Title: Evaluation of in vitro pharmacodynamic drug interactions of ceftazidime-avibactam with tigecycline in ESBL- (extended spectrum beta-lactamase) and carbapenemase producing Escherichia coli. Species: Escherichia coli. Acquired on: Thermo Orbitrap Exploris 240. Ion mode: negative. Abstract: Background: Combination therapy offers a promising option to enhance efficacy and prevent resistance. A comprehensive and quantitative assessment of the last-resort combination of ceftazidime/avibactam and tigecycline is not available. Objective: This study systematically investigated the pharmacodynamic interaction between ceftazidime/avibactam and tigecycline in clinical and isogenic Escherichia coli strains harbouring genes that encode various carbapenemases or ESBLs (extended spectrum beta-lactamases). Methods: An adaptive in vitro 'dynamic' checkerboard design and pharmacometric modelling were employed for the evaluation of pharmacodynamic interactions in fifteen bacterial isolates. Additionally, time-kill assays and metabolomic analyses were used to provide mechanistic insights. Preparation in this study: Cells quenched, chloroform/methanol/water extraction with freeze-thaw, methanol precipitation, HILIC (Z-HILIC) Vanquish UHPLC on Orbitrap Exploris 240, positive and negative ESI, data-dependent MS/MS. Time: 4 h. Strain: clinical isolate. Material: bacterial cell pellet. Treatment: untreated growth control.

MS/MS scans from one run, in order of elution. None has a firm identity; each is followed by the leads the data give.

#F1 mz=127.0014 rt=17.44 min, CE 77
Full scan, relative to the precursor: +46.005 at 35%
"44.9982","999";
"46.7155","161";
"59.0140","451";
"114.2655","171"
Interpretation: Likely salt cluster ion: C3H4O4Na-.

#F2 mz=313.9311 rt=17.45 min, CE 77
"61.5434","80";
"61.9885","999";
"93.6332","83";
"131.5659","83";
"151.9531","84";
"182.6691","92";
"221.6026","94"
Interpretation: Reads as inorganic or metal-containing ion. A better scan would help confirm this.

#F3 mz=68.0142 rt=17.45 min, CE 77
"48.9436","91";
"50.0038","597" "C3N- (H2O lost)";
"54.2732","91";
"68.0142","999" "precursor"
Interpretation: Ion C3H2NO-, likely [M-H]- of C3H3NO; structure open.
Chance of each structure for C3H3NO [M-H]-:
- 2-aminocycloprop-2-en-1-one, Nc1cc1=O, p=0.06
- Propiolamide, C#CC(N)=O, p=0.06
- 3-oxopropanenitrile, N#CCC=O, p=0.04
- Acetyl cyanide, CC(=O)C#N, p=0.04
- not listed, p=0.80

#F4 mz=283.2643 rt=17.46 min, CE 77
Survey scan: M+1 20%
"59.0139","513" "C2H3O2-";
"178.9142","189";
"201.0255","277";
"283.2636","999" "precursor"
Interpretation: Ion C18H35O2-, likely [M-H]- of C18H36O2; structure open.
Chance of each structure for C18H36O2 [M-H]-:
- Palmityl acetate, CCCCCCCCCCCCCCCCOC(C)=O, p=0.34
- not listed, p=0.66

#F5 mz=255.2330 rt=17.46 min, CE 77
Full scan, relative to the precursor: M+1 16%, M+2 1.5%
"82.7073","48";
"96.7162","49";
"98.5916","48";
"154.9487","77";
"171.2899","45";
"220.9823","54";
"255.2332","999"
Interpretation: Composition C16H31O2-; not identified further. A better scan would help confirm this.

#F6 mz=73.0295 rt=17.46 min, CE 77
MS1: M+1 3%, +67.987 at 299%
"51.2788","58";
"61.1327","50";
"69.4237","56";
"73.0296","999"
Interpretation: Best ion formula, uncertain: C3H5O2-. A better scan would help confirm this.

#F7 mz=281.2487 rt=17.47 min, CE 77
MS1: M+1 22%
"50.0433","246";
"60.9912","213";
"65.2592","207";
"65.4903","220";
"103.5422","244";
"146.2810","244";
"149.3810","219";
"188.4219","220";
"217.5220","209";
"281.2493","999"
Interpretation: Composition C18H33O2-; not identified further. A better scan would help confirm this. Some main peaks are unassigned, so the spectrum may be mixed.

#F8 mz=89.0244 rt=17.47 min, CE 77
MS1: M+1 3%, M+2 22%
"43.0190","316" "C2H3O- (CH2O2 lost)";
"52.6975","81";
"77.0666","70";
"89.0245","999" "precursor"
Interpretation: Composition C3H5O3-; not identified further. A better scan would help confirm this.

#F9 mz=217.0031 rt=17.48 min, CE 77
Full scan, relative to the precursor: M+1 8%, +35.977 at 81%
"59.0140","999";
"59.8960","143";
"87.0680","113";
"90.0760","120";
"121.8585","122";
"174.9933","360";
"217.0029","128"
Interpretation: Precursor loses C2H2O to 174.9933. Tentative formulas, best first: C4H11O6P2- 0.14.

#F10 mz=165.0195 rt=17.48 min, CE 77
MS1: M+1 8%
"50.6499","187";
"60.9780","195";
"67.5033","196";
"89.5346","200";
"121.0299","999" "C7H5O2- (CO2 lost)";
"126.2618","200"
Interpretation: Ion C8H5O4-, likely [M-H]- of C8H6O4; structure open. A better scan would help confirm this.

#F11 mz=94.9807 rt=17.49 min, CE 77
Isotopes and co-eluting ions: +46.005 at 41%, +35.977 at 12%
"45.3583","46";
"46.3315","56";
"76.9702","999" "CHO2S- (H2O lost)";
"94.9808","351" "precursor"
Interpretation: Ion CH3O3S-, likely [M-H]- of CH4O3S; structure open. A better scan would help confirm this.
Chance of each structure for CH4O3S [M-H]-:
- Methanesulfonic acid, CS(=O)(=O)O, p=0.29
- C=S(=O)(O)O, p=0.05
- hydroxymethanesulfinic acid, O=S(O)CO, p=0.03
- not listed, p=0.63

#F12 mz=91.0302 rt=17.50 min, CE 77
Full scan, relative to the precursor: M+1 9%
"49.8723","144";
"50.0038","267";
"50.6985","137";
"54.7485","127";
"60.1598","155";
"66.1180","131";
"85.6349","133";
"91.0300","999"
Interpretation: Composition C5H3N2-; not identified further. A better scan would help confirm this.

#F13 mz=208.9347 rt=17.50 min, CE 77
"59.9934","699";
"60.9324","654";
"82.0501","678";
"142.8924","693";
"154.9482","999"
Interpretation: Reads as inorganic or metal-containing ion.

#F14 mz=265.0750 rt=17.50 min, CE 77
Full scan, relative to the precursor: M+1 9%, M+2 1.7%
"59.0139","999" "C2H3O2-";
"84.9812","316";
"93.0590","328";
"96.9603","487" "HO4S-";
"180.1467","318";
"244.9494","326"
Interpretation: Ion C10H17O6S-, likely [M-H]- of C10H18O6S; structure open. A better scan would help confirm this.

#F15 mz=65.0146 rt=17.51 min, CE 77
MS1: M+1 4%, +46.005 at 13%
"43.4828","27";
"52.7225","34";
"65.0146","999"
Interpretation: Best ion formula, uncertain: C3HN2-. A better scan would help confirm this.
